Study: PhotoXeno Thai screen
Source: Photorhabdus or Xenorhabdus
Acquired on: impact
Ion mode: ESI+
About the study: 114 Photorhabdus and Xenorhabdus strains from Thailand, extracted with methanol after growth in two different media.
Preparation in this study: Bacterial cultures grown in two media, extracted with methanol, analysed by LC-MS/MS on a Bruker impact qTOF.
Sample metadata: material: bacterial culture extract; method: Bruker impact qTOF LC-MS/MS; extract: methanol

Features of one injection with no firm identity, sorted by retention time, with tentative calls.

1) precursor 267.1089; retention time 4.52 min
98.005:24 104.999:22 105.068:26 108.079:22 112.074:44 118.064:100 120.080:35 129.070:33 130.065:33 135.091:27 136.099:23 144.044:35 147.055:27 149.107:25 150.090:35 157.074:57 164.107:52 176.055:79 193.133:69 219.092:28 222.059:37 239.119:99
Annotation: Ranked ion formulas (unconfirmed): C16H15N2O2+ (85% of fragment height).

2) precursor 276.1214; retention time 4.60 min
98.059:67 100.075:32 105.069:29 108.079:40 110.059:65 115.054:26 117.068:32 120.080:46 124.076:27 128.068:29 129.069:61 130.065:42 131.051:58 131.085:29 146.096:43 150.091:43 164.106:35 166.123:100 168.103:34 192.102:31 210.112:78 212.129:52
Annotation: Likely formula C15H17NO4 ([M+H]+, ion C15H18NO4+). Confidence 0.77.
Fragment ions: 210.112 C11H16NO3+; 192.102 C11H14NO2+; 168.103 C9H14NO2+; 164.106 C10H14NO+; 150.091 C9H12NO+; 146.096 C10H12N+; 131.085 C10H11+; 130.065 C9H8N+; 128.068 C6H10NO2+; 124.076 C7H10NO+; 120.080 C8H10N+; 117.068 C9H9+; 115.054 C9H7+; 110.059 C6H8NO+; 108.079 C7H10N+; 105.069 C8H9+; 100.075 C5H10NO+; 98.059 C5H8NO+

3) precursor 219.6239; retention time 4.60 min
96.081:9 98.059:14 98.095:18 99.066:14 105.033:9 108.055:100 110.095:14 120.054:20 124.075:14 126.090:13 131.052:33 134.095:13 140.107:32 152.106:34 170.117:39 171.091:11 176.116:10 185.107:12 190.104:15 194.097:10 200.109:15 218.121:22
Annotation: Not annotated.

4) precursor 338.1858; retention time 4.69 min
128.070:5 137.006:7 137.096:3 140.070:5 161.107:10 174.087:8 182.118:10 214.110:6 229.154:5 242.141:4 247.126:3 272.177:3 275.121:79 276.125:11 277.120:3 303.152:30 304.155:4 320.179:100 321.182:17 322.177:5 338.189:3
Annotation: Ranked ion formulas (unconfirmed): C17H28N3O2S+ (92% of fragment height); C19H29ClNO2+ (85% of fragment height).

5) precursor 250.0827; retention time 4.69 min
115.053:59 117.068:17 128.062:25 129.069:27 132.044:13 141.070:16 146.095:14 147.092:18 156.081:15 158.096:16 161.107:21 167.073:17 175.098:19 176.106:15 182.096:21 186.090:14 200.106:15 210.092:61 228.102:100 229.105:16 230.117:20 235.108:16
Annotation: Reads as calcium adduct ion (CaC10H16N3O2+). Confidence 0.55.

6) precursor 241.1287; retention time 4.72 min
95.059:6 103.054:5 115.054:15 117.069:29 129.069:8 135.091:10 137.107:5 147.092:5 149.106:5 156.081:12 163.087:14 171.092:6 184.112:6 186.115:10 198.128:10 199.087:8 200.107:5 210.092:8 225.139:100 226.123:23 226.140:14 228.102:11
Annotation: Reads as calcium adduct ion (CaC12H25S+). Confidence 0.51.

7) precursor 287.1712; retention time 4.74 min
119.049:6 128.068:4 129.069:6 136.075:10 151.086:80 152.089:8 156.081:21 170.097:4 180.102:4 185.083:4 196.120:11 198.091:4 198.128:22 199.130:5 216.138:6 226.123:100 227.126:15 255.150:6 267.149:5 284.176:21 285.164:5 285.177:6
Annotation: Ranked ion formulas (unconfirmed): C17H23N2O2+ (72% of fragment height).

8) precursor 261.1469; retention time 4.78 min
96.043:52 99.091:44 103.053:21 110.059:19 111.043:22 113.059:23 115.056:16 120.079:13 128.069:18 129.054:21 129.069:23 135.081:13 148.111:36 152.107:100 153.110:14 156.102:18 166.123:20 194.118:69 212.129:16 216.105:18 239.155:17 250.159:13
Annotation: Low-mass fragments fit 99.091 C5H11N2+.

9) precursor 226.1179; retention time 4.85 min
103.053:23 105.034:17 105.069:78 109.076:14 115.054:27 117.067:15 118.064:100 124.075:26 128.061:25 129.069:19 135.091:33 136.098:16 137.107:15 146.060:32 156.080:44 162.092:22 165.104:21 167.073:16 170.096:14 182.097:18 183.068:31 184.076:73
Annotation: No confident match or formula.

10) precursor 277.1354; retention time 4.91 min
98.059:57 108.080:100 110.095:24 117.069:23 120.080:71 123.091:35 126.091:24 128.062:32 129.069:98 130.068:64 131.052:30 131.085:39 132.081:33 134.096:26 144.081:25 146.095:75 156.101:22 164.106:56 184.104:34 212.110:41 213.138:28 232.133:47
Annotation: Ranked ion formulas (unconfirmed): C15H21N2OS+ (95% of fragment height).

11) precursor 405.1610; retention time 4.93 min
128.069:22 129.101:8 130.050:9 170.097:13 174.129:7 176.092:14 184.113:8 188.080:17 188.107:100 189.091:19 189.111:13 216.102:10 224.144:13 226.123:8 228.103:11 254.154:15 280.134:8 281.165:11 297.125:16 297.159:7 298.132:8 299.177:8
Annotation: Ranked ion formulas (unconfirmed): C20H25N2O7+ (95% of fragment height).

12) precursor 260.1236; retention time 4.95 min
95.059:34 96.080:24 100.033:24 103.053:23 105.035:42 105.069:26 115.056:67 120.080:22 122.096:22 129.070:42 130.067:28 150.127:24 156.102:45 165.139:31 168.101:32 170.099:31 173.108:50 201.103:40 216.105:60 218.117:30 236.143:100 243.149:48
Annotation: No annotation.

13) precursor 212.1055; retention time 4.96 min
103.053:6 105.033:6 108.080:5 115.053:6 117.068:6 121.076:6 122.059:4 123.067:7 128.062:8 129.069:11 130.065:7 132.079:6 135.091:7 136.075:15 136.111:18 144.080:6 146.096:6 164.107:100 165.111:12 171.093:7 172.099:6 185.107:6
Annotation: Ranked ion formulas (unconfirmed): C14H14NO+ (74% of fragment height). If right, neutral C14H13NO, [M+H]+. If C14H14NO+: fragments: 146.096 C10H12N+, 136.075 C8H10NO+, 132.079 C9H10N+, 130.065 C9H8N+, 122.059 C7H8NO+, 117.068 C9H9+, 115.053 C9H7+, 108.080 C7H10N+, 105.033 C7H5O+, 103.053 C8H7+.

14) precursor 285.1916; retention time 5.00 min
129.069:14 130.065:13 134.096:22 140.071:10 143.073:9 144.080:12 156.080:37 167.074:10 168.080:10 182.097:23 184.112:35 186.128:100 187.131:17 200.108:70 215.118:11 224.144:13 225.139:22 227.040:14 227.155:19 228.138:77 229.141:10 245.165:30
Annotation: Ranked ion formulas (unconfirmed): C18H25N2O+ (86% of fragment height).

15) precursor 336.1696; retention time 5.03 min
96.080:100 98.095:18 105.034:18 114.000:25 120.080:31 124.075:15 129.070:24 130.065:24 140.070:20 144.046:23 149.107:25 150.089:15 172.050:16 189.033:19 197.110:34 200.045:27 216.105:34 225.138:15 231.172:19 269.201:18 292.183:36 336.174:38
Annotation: Low-mass fragments fit 98.095 C6H12N+.

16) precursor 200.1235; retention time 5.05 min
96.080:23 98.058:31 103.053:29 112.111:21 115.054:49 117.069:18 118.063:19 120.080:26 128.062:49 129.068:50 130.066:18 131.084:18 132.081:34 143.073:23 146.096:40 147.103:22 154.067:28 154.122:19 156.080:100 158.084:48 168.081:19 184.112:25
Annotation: Not annotated.

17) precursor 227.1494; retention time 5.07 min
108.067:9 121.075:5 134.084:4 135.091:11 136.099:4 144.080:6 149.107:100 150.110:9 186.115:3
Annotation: Likely formula C15H18N2 ([M+H]+, ion C15H19N2+). Confidence 0.79.
Fragment ions: 149.107 C9H13N2+; 135.091 C8H11N2+; 121.075 C7H9N2+

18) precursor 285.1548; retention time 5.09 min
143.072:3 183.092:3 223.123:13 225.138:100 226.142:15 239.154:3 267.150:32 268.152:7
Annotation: Reads as calcium adduct ion (CaC14H29OS+). Confidence 0.56.

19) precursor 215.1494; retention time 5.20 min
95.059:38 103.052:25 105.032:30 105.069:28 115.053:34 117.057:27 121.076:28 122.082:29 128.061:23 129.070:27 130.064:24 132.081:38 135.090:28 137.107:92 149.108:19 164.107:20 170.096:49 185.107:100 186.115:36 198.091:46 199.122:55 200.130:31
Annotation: Unknown.

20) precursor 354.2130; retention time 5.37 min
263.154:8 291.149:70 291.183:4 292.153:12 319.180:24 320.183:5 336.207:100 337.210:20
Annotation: Ranked ion formulas (unconfirmed): C21H28N3O2+ (92% of fragment height).

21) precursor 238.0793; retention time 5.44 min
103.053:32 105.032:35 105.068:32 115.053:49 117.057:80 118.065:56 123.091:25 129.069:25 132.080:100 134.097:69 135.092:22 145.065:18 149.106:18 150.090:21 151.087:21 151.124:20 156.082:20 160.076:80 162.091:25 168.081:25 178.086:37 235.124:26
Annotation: Likely formula C13H13NO2 ([M+Na]+, ion C13H13NNaO2+). This ion alone may not settle the call. Confidence 0.73.
Fragment ions: 178.086 C10H12NO2+; 168.081 C12H10N+; 162.091 C10H12NO+; 160.076 C10H10NO+; 156.082 C11H10N+; 150.090 C9H12NO+; 145.065 C10H9O+; 134.097 C9H12N+; 132.080 C9H10N+; 118.065 C8H8N+; 105.032 C7H5O+

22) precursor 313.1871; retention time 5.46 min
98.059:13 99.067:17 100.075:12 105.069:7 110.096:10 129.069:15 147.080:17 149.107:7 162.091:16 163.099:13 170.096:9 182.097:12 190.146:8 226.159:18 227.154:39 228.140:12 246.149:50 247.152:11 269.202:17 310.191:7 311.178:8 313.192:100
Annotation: Ranked ion formulas (unconfirmed): C19H25N2O2+ (92% of fragment height).
